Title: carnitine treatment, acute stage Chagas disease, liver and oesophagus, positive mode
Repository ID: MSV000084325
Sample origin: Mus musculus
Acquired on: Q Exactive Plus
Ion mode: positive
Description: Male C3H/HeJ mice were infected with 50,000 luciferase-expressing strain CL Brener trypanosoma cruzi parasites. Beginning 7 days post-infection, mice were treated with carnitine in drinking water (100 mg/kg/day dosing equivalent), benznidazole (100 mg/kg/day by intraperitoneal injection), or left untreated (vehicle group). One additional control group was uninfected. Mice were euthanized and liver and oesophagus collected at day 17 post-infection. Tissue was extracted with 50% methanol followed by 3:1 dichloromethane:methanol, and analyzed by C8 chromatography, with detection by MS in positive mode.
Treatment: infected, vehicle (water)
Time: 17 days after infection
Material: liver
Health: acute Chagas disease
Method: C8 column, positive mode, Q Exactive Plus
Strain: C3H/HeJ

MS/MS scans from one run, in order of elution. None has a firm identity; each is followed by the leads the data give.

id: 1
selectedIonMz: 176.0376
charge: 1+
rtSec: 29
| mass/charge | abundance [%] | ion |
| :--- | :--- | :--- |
| 55.055 | 8 | C4H7+ |
| 56.050 | 7 | C3H6N+ |
| 58.996 | 20 | C2H3S+ |
| 60.056 | 6 |  |
| 70.066 | 20 | C4H8N+ |
| 72.045 | 8 | C3H6NO+ |
| 72.081 | 100 | C4H10N+ |
| 74.061 | 6 | C3H8NO+ |
| 84.045 | 86 | C4H6NO+ |
| 84.081 | 9 | C5H10N+ |
| 85.029 | 6 | C4H5O2+ |
| 86.006 | 32 | C3H4NS+ |
| 86.060 | 8 | C4H8NO+ |
| 86.990 | 12 | C3H3OS+ |
| 102.037 | 5 | C4H8NS+ |
| 102.055 | 5 | C4H8NO2+ |
| 105.001 | 12 | C3H5O2S+ |
| 112.022 | 26 | C5H6NS+ |
| 112.076 | 7 | C6H10NO+ |
| 114.055 | 6 | C5H8NO2+ |
| 116.071 | 8 | C5H10NO2+ |
| 118.086 | 20 |  |
| 120.081 | 5 |  |
| 128.070 | 12 | C6H10NO2+ |
| 128.107 | 14 |  |
| 129.102 | 20 |  |
| 130.032 | 48 | C5H8NOS+ |
| 130.049 | 9 | C5H8NO3+ |
| 130.065 | 6 |  |
| 130.086 | 15 |  |
| 132.011 | 5 | C4H6NO2S+ |
| 132.081 | 6 |  |
| 148.042 | 13 | C5H10NO2S+ |
| 160.075 | 27 |  |
| 174.091 | 8 |  |
| 176.037 | 55 | C6H10NO3S+ precursor |
//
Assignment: Ion formula C6H10NO3S+; adduct and structure open. Likely class: Carboxylic acids and derivatives. This scan alone may not settle the call. Confidence 0.96.

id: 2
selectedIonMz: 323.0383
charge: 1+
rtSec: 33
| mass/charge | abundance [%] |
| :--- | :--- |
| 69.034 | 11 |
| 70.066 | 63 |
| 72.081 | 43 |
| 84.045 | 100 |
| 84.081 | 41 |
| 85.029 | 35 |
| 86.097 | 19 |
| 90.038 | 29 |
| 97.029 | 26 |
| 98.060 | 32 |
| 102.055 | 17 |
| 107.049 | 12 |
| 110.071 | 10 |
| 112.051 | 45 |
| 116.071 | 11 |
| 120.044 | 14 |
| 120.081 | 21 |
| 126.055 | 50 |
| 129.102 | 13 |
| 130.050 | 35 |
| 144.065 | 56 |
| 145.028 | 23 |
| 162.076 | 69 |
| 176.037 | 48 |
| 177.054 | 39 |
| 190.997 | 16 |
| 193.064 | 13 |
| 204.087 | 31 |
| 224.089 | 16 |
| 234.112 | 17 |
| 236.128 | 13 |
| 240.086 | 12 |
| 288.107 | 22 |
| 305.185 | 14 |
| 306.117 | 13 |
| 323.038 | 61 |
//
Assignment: Formula candidates: C8H12N4O8P+ 0.36. Neutral losses: C5H8O4 to 190.997. By mass alone: 144.065 C6H10NO3+, 130.050 C5H8NO3+, 120.081 C8H10N+, 116.071 C5H10NO2+, 102.055 C4H8NO2+, 97.029 C5H5O2+, 86.097 C5H12N+, 85.029 C4H5O2+, 84.081 C5H10N+, 84.045 C4H6NO+, 72.081 C4H10N+, 70.066 C4H8N+, 69.034 C4H5O+.

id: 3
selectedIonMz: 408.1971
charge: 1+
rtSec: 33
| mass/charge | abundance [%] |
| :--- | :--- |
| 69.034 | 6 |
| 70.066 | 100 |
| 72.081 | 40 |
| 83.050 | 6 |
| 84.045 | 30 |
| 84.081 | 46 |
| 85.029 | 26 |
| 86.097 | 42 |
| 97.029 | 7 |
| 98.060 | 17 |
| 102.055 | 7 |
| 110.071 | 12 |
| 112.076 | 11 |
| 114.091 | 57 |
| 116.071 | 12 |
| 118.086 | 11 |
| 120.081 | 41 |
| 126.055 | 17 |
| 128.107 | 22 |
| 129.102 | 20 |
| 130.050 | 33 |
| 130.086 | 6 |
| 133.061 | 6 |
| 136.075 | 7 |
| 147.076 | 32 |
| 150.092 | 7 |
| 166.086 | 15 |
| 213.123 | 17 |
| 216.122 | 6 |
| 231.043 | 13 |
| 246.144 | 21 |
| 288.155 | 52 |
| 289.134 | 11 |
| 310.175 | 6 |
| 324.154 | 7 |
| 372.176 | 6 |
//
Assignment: Formula candidates: C16H30N3O9+ 0.20. Neutral losses: C6H10O5 to 246.144. By mass alone: 147.076 C5H11N2O3+, 130.050 C5H8NO3+, 120.081 C8H10N+, 118.086 C5H12NO2+, 116.071 C5H10NO2+, 110.071 C5H8N3+, 102.055 C4H8NO2+, 86.097 C5H12N+, 85.029 C4H5O2+, 84.081 C5H10N+, 84.045 C4H6NO+, 83.050 C5H7O+, 72.081 C4H10N+, 70.066 C4H8N+, 69.034 C4H5O+.

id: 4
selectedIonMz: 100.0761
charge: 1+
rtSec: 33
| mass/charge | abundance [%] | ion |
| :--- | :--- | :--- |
| 53.039 | 2 | C4H5+ |
| 55.019 | 1 | C3H3O+ |
| 55.055 | 5 | C4H7+ |
| 56.050 | 5 | C3H6N+ |
| 56.965 | 2 |  |
| 57.034 | 2 | C3H5O+ |
| 58.029 | 4 | C2H4NO+ |
| 58.066 | 1 | C3H8N+ |
| 59.050 | 1 | C3H7O+ |
| 60.045 | 3 | C2H6NO+ |
| 69.034 | 5 | C4H5O+ |
| 70.066 | 2 | C4H8N+ |
| 71.050 | 3 | C4H7O+ |
| 72.045 | 1 | C3H6NO+ |
| 72.081 | 2 | C4H10N+ |
| 74.024 | 2 |  |
| 74.061 | 1 | C3H8NO+ |
| 77.013 | 1 |  |
| 79.018 | 1 |  |
| 81.034 | 1 |  |
| 82.029 | 1 |  |
| 82.066 | 3 | C5H8N+ |
| 83.013 | 1 |  |
| 83.050 | 5 | C5H7O+ |
| 84.045 | 3 | C4H6NO+ |
| 85.029 | 14 |  |
| 87.004 | 1 |  |
| 88.005 | 1 |  |
| 88.023 | 1 |  |
| 98.060 | 3 |  |
| 100.076 | 100 | C5H10NO+ precursor |
//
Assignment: Ion formula C5H10NO+; adduct and structure open. Confidence 0.92.

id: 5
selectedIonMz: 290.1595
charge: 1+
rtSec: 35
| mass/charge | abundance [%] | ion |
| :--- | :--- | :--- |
| 55.055 | 6 | C4H7+ |
| 58.066 | 4 | C3H8N+ |
| 60.081 | 16 | C3H10N+ |
| 70.066 | 25 | C4H8N+ |
| 72.081 | 13 | C4H10N+ |
| 83.049 | 8 | C5H7O+ |
| 84.045 | 7 | C4H6NO+ |
| 84.081 | 12 | C5H10N+ |
| 85.029 | 100 | C4H5O2+ |
| 86.032 | 5 |  |
| 86.097 | 13 | C5H12N+ |
| 91.054 | 5 | C7H7+ |
| 97.029 | 4 | C5H5O2+ |
| 101.060 | 14 | C5H9O2+ |
| 111.044 | 33 | C6H7O2+ |
| 116.070 | 4 | C5H10NO2+ |
| 120.081 | 43 | C8H10N+ |
| 127.039 | 11 | C6H7O3+ |
| 129.055 | 14 | C6H9O3+ |
| 144.102 | 4 | C7H14NO2+ |
| 147.044 | 10 | C9H7O2+ |
| 159.027 | 21 |  |
| 166.086 | 26 |  |
| 175.119 | 8 |  |
| 204.102 | 7 | C12H14NO2+ |
| 213.075 | 11 | C10H13O5+ |
| 231.086 | 8 | C10H15O6+ |
| 275.175 | 4 |  |
| 288.202 | 14 |  |
| 290.159 | 74 | C13H24NO6+ precursor |
//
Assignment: Tentatively the lipid CAR 6:1;O2 (C13H23NO6, [M+H]+). This scan alone may not settle the call. Confidence 0.64.

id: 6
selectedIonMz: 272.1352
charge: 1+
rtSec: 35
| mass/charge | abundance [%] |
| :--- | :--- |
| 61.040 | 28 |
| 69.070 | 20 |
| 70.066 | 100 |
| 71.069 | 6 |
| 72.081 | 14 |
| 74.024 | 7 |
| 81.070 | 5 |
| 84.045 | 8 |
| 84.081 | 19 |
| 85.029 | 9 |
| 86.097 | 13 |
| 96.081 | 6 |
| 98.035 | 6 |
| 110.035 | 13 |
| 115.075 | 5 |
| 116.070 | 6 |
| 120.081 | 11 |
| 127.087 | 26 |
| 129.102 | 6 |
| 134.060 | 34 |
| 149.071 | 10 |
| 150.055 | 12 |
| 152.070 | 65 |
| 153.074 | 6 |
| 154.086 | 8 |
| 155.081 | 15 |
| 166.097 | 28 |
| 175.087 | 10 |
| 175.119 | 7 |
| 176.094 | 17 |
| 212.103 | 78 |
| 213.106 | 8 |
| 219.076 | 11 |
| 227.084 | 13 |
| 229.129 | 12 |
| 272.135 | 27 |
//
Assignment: Formula candidates: C10H18N5O4+ 0.55. The first would be C10H17N5O4 as [M+H]+. Assuming C10H18N5O4+: fragments: 229.129 C9H17N4O3+, 212.103 C9H14N3O3+, 176.094 C8H10N5+, 175.119 C6H15N4O2+, 166.097 C8H12N3O+, 155.081 C7H11N2O2+, 154.086 C8H12NO2+, 152.070 C8H10NO2+, 150.055 C8H8NO2+, 149.071 C8H9N2O+, 134.060 C8H8NO+, 129.102 C6H13N2O+, 127.087 C6H11N2O+, 120.081 C8H10N+, 116.070 C5H10NO2+, 115.075 C6H11O2+, 110.035 C4H4N3O+, 98.035 C3H4N3O+, 96.081 C6H10N+, 86.097 C5H12N+, 85.029 C4H5O2+, 84.081 C5H10N+, 84.045 C4H6NO+, 81.070 C6H9+, 74.024 C2H4NO2+, 72.081 C4H10N+, 70.066 C4H8N+, 69.070 C5H9+. Neutral losses: HNCO to 229.129.

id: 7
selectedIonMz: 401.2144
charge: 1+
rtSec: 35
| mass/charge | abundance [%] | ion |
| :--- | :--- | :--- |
| 60.045 | 12 | C2H6NO+ |
| 70.066 | 100 | C4H8N+ |
| 72.081 | 21 | C4H10N+ |
| 84.045 | 10 | C4H6NO+ |
| 84.081 | 15 | C5H10N+ |
| 86.097 | 13 | C5H12N+ |
| 95.061 | 5 | C5H7N2+ |
| 102.055 | 8 | C4H8NO2+ |
| 104.107 | 5 | C5H14NO+ |
| 110.071 | 17 | C5H8N3+ |
| 112.039 | 6 | C5H6NO2+ |
| 112.087 | 19 | C5H10N3+ |
| 115.087 | 16 | C5H11N2O+ |
| 116.071 | 31 | C5H10NO2+ |
| 120.081 | 14 | C8H10N+ |
| 129.102 | 8 | C6H13N2O+ |
| 130.050 | 7 | C5H8NO3+ |
| 133.097 | 6 | C5H13N2O2+ |
| 136.062 | 4 | C5H6N5+ |
| 136.076 | 9 | C8H10NO+ |
| 137.046 | 6 |  |
| 140.082 | 6 | C6H10N3O+ |
| 153.041 | 7 | C5H5N4O2+ |
| 154.941 | 6 |  |
| 158.092 | 5 | C6H12N3O2+ |
| 166.086 | 9 | C9H12NO2+ |
| 172.952 | 9 |  |
| 175.119 | 5 | C6H15N4O2+ |
| 182.080 | 5 |  |
| 239.102 | 6 | C11H15N2O4+ |
| 255.145 | 4 | C11H19N4O3+ |
| 281.114 | 11 | C13H17N2O5+ |
| 286.150 | 6 |  |
| 302.009 | 14 |  |
| 304.160 | 6 |  |
| 401.213 | 72 | C16H29N6O6+ precursor |
//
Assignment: Likely formula C16H28N6O6 ([M+H]+, ion C16H29N6O6+). Confidence 0.86.

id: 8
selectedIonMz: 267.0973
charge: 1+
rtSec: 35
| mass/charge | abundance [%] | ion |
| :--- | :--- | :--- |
| 120.044 | 100 | C7H6NO+ from *C(=O)c1ccc(N)cc1 |
| 120.081 | 17 | C8H10N+ |
| 121.048 | 7 |  |
| 136.062 | 7 | C4H10NO4+ |
| 137.046 | 26 | C4H9O5+ |
//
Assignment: Likely Aminobenzoyl-glutamate, Nc1ccc(C(=O)NC(CCC(=O)O)C(=O)O)cc1 (C12H14N2O5, [M+H]+). Likely class: Carboxylic acids and derivatives. Confidence 0.70.
Chance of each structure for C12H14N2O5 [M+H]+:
Aminobenzoyl-glutamate, Nc1ccc(C(=O)NC(CCC(=O)O)C(=O)O)cc1 0.70
other 0.30
